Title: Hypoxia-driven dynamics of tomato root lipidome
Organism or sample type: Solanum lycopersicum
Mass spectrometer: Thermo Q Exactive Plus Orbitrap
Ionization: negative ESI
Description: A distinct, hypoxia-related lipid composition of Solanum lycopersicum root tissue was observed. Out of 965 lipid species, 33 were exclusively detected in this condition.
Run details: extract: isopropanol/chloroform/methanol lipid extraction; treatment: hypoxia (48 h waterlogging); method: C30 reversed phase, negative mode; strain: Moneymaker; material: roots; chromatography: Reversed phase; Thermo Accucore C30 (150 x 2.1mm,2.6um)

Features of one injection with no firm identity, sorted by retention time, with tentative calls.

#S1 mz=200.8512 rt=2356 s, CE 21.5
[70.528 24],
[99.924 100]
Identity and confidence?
Likely inorganic or metal-containing ion. This scan alone may not settle the call. Estimated probability 0.78. The spectrum may be mixed.

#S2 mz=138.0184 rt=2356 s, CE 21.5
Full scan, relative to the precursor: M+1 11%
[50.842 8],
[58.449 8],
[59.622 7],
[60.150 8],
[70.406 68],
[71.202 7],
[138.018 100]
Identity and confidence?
Likely inorganic or metal-containing ion. This scan alone may not settle the call. Estimated probability 0.78.

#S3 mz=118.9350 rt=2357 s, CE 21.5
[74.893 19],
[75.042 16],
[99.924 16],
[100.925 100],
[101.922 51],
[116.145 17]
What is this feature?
Likely inorganic or metal-containing ion. Estimated probability 0.65. The spectrum may be mixed.

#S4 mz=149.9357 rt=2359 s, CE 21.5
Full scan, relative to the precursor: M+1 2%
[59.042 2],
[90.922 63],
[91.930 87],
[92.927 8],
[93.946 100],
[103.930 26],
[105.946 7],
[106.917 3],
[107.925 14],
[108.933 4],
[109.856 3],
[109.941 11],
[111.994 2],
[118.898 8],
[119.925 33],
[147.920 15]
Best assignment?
Likely inorganic or metal-containing ion. Estimated probability 0.80.

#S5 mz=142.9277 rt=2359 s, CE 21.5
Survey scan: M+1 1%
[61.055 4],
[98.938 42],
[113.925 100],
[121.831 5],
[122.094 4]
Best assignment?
Likely inorganic or metal-containing ion. Estimated probability 0.65.

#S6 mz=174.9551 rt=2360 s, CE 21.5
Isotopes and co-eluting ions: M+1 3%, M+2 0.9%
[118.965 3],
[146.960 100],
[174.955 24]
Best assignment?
Likely inorganic or metal-containing ion. This scan alone may not settle the call. Estimated probability 0.78.

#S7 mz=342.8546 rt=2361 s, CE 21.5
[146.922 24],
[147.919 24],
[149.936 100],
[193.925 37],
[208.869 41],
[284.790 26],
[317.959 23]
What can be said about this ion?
Likely inorganic or metal-containing ion. Estimated probability 0.80.

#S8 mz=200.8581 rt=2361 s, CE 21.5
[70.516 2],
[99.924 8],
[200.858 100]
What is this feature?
Likely inorganic or metal-containing ion. This scan alone may not settle the call. Estimated probability 0.78.

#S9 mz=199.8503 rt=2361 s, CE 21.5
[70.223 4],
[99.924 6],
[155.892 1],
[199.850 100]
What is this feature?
Likely inorganic or metal-containing ion. This scan alone may not settle the call. Estimated probability 0.78.

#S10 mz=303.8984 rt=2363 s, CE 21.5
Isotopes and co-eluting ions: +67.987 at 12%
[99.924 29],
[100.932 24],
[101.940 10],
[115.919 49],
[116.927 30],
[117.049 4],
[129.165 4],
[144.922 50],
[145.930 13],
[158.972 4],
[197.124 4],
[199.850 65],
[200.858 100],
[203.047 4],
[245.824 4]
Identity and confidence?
Likely inorganic or metal-containing ion. Estimated probability 0.80.

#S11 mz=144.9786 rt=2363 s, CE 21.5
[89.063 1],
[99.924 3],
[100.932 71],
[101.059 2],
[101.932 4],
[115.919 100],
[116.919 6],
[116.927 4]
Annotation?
Likely inorganic or metal-containing ion. Estimated probability 0.80. The spectrum may be mixed.

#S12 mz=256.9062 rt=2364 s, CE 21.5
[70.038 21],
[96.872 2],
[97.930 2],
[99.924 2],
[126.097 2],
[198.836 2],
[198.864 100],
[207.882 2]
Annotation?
Likely inorganic or metal-containing ion. This scan alone may not settle the call. Estimated probability 0.78.

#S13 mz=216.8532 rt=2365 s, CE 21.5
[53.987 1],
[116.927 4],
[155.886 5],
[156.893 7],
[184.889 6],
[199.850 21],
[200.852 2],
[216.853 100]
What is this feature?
Likely inorganic or metal-containing ion. Estimated probability 0.80.

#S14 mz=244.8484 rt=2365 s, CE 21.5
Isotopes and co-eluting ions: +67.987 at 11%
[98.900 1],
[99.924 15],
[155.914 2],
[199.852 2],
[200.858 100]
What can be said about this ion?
Likely inorganic or metal-containing ion. This scan alone may not settle the call. Estimated probability 0.78.

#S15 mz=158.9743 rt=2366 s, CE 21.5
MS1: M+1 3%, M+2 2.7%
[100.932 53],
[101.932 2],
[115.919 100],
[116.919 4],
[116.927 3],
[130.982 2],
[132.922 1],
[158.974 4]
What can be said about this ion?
Likely inorganic or metal-containing ion. Estimated probability 0.80.

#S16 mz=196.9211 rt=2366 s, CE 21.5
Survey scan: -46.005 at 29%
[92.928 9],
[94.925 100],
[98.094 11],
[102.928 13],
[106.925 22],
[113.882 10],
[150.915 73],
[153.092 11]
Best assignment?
Likely inorganic or metal-containing ion. This scan alone may not settle the call. Estimated probability 0.78.

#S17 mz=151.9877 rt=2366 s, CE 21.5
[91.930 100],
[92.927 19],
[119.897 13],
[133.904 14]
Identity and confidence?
Likely inorganic or metal-containing ion. Estimated probability 0.80.

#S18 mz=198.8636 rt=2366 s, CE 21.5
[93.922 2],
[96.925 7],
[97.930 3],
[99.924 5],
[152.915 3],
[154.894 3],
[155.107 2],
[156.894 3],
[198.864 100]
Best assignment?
Likely inorganic or metal-containing ion. Estimated probability 0.80.

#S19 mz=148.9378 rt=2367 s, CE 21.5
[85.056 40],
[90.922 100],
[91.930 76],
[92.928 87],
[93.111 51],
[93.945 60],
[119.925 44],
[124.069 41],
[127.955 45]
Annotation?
Likely inorganic or metal-containing ion. Estimated probability 0.80. The spectrum may be mixed.
